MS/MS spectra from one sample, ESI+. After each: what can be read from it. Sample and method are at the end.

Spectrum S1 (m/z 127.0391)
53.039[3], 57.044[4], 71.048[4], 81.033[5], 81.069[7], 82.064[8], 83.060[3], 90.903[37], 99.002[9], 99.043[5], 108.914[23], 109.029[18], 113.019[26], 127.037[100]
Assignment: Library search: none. Formula: undetermined. Precursor loses H2O to 109.029, CO to 99.043, CH2O2 to 81.033. Observed at 0.7 min.

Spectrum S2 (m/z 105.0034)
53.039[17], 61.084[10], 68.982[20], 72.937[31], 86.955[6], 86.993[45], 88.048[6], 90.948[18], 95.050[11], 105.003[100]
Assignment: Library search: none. Formula: undetermined. Precursor loses H2O to 86.993, 2 H2O to 68.982. Observed at 0.7 min.

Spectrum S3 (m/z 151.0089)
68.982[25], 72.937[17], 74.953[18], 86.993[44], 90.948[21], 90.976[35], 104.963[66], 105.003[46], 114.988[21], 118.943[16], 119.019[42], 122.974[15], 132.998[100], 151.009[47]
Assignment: Likely magnesium adduct ion: MgC2H7O6+. (p = 0.72). Observed at 0.5 min.

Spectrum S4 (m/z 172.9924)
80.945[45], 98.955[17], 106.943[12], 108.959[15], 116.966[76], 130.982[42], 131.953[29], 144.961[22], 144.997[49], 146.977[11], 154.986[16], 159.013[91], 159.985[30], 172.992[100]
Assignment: Reads as inorganic or metal-containing ion. (p = 0.80). Observed at 0.5 min.

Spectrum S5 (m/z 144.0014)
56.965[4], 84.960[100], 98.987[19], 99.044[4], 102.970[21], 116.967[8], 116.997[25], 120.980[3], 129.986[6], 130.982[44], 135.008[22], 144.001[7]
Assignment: Reads as inorganic or metal-containing ion. (p = 0.80). Observed at 0.5 min.

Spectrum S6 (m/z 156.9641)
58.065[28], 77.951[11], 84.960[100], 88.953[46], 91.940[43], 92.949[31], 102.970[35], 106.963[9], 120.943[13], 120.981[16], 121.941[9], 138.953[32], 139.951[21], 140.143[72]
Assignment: Reads as inorganic or metal-containing ion. (p = 0.80). Observed at 0.5 min.

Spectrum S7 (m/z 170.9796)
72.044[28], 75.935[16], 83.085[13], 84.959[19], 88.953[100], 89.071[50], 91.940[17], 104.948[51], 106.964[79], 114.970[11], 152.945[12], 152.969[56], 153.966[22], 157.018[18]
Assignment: Reads as inorganic or metal-containing ion. (p = 0.80). Observed at 0.5 min.

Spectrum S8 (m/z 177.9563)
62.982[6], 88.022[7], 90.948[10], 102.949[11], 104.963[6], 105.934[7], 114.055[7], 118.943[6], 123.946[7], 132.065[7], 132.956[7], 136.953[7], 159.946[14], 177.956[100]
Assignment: Reads as inorganic or metal-containing ion. (p = 0.80). Observed at 0.7 min.

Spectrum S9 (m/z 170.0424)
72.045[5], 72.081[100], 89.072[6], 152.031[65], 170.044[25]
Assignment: Ion formula C5H9NNaO4+; adduct and structure open. Observed at 0.6 min.

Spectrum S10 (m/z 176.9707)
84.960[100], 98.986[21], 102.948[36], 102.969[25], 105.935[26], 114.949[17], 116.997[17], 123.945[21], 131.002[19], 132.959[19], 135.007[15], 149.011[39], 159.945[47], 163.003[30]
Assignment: Reads as inorganic or metal-containing ion. (p = 0.80). Observed at 0.4 min.

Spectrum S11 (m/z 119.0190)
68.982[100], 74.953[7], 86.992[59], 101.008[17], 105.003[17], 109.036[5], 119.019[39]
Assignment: Likely magnesium adduct ion: MgC2H7O4+. (p = 0.95). Observed at 0.5 min.

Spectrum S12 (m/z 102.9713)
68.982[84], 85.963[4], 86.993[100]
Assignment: Reads as inorganic or metal-containing ion. A better scan would help confirm this. (p = 0.78). Observed at 0.5 min.

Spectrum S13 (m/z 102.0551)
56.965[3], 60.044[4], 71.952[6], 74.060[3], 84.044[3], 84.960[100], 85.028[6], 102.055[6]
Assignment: Ion formula C4H8NO2+; adduct and structure open. Possibly formed in the source. Much of the strong signal is not assigned to this ion. Observed at 0.7 min.

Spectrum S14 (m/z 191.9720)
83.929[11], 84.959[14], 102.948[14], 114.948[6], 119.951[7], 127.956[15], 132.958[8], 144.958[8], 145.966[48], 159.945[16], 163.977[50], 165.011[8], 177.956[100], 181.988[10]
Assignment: Reads as inorganic or metal-containing ion. (p = 0.80). Observed at 0.5 min.

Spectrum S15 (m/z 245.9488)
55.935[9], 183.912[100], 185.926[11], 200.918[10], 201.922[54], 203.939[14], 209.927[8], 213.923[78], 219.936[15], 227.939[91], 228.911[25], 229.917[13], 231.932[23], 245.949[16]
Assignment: Reads as inorganic or metal-containing ion. (p = 0.80). Observed at 0.5 min.

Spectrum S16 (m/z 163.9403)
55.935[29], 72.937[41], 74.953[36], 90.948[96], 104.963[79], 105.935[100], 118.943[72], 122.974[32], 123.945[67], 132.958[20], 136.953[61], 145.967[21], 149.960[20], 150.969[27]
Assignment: Reads as inorganic or metal-containing ion. (p = 0.80). Observed at 0.4 min.

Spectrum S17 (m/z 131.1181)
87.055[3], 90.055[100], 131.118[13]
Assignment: C6H15N2O+; most likely C6H14N2O as [M+H]+. No structure assigned. Much of the strong signal is not assigned to this ion. Observed at 0.7 min.

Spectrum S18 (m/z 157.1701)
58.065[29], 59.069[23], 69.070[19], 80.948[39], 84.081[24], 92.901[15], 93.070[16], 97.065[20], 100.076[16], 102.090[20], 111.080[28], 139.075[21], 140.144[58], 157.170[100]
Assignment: C9H21N2+; most likely C9H20N2 as [M+H]+. No structure assigned. Observed at 0.6 min.

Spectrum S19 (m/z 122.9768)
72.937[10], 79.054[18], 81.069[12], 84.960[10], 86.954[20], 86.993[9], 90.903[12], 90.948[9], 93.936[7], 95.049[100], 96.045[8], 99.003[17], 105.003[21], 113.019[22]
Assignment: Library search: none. Formula: undetermined. Observed at 0.4 min.

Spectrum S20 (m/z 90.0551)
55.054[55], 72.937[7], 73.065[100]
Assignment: Best ion formula, uncertain: C3H8NO2+. Much of the strong signal is not assigned to this ion. Observed at 0.7 min.

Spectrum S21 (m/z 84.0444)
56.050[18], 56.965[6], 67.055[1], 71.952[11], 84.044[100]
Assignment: Ion formula C4H6NO+; adduct and structure open. A better scan would help confirm this. (p = 0.98). Observed at 0.7 min.
Annotated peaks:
  56.050: C3H6N+ (CO lost)
  84.044: C4H6NO+ precursor

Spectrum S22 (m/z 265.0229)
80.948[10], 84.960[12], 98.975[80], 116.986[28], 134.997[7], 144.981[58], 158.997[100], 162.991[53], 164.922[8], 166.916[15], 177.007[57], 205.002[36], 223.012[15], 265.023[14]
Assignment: Likely calcium adduct ion: CaC7H13O8+. (p = 0.92). Observed at 0.7 min.

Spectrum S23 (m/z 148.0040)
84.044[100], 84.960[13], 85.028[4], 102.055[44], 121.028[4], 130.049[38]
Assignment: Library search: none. Formula: undetermined. Observed at 0.7 min.

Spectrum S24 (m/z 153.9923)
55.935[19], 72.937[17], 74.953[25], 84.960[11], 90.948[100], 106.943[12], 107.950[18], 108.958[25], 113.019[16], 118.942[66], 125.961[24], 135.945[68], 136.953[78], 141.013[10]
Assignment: Reads as inorganic or metal-containing ion. (p = 0.80). Observed at 0.4 min.

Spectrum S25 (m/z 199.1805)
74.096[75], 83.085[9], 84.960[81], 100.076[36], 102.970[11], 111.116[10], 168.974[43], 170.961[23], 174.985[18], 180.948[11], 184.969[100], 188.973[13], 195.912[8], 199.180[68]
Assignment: C11H23N2O+; most likely C11H22N2O as [M+H]+. No structure assigned. Much of the strong signal is not assigned to this ion. Observed at 0.4 min.

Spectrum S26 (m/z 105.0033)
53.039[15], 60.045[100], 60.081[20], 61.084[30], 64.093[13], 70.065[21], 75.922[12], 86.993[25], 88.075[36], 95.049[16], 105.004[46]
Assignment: Likely magnesium adduct ion: MgCH5O4+. A better scan would help confirm this. (p = 0.90). Observed at 0.6 min.

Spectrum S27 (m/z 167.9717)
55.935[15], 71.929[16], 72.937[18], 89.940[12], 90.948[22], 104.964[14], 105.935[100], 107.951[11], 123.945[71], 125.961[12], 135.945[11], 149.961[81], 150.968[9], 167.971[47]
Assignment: Reads as inorganic or metal-containing ion. (p = 0.80). Observed at 0.7 min.

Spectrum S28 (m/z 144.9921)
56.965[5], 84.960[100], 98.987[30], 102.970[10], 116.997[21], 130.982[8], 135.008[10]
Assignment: Reads as inorganic or metal-containing ion. (p = 0.80). Observed at 0.5 min.

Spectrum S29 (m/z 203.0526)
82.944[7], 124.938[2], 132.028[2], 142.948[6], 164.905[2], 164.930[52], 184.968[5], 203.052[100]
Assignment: Reads as inorganic or metal-containing ion. (p = 0.80). Observed at 0.6 min.

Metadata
Species named by the depositors: Mus musculus
Acquired on: Q Exactive HF
Study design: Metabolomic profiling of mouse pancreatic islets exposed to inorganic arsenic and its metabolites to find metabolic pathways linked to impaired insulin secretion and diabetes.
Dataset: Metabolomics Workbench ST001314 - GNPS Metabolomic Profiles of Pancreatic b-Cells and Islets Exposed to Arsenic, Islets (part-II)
